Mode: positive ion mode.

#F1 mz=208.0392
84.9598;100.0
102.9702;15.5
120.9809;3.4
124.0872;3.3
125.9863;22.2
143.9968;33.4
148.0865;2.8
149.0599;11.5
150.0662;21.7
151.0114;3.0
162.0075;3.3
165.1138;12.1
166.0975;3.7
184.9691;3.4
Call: Reads as inorganic or metal-containing ion. (p = 0.80). RT = 1.3 min

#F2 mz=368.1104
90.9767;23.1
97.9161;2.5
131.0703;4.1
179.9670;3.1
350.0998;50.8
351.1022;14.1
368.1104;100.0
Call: Likely formula C18H19NO6 ([M+Na]+, ion C18H19NNaO6+). (p = 0.75). RT = 1.4 min.
Assigned peaks: 368.1104 precursor; 350.0998 C18H17NNaO5+; 131.0703 C6H11O3+

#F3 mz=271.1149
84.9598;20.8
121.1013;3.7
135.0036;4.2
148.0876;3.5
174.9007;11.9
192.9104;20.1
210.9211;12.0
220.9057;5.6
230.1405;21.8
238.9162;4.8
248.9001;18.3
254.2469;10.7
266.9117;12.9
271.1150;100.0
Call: No confident formula. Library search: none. RT = 1.6 min

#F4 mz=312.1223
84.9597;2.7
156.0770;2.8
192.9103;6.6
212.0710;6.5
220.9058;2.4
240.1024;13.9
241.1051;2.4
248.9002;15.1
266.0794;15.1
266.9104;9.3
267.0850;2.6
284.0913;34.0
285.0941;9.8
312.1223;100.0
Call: Composition C18H18NO4+; not identified further. This ion alone may not settle the call. RT = 1.6 min

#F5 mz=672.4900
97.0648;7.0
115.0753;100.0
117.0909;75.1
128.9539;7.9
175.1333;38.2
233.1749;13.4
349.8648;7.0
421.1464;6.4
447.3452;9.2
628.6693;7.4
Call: Likely formula C33H66O12 ([M+NH4]+, ion C33H70NO12+). (p = 0.83). RT = 2.1 min.
Candidates for C33H66O12 [M+NH4]+, with the chance of each: CC(O)COC(C)COC(C)COC(C)COC(C)COC(C)COC(C)COC(C)COC(C)COC(C)COCC1CO1 (in silico): 13%; none of these: 87%
Assigned peaks: 233.1749 C12H25O4+; 175.1333 C9H19O3+; 117.0909 C6H13O2+; 115.0753 C6H11O2+; 97.0648 C6H9O+

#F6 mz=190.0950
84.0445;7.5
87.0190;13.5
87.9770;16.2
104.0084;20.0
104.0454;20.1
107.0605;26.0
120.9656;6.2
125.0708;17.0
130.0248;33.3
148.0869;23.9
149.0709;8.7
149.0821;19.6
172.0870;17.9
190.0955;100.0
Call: No confident formula. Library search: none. RT = 2.2 min

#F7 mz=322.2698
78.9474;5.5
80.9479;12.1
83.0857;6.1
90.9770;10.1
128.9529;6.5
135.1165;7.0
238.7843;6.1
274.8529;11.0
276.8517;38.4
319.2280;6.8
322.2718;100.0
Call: No confident formula. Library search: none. RT = 2.3 min

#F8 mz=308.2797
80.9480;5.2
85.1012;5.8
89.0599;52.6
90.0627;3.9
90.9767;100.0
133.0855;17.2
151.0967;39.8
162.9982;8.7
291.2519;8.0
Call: Likely formula C16H34O4 ([M+NH4]+, ion C16H38NO4+). (p = 0.93). RT = 2.3 min.
Candidates for C16H34O4 [M+NH4]+, with the chance of each: 2-[2-(2-decoxyethoxy)ethoxy]ethanol, CCCCCCCCCCOCCOCCOCCO: 49%; 2-[2-[2-(8-methylnonoxy)ethoxy]ethoxy]ethanol, CC(C)CCCCCCCOCCOCCOCCO: 14%; 2-[2-[2-(3-methylnonoxy)ethoxy]ethoxy]ethanol, CCCCCCC(C)CCOCCOCCOCCO: 6%; 2-[2-[2-(7-methylnonoxy)ethoxy]ethoxy]ethanol, CCC(C)CCCCCCOCCOCCOCCO: 4%; none of these: 27%
Assigned peaks: 291.2519 C16H35O4+; 151.0967 C6H15O4+; 85.1012 C6H13+

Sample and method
Mass spectrometer: Q Exactive
Run type: blank
Dataset: ONR MouseStudy
Tags: Sleep Disruption
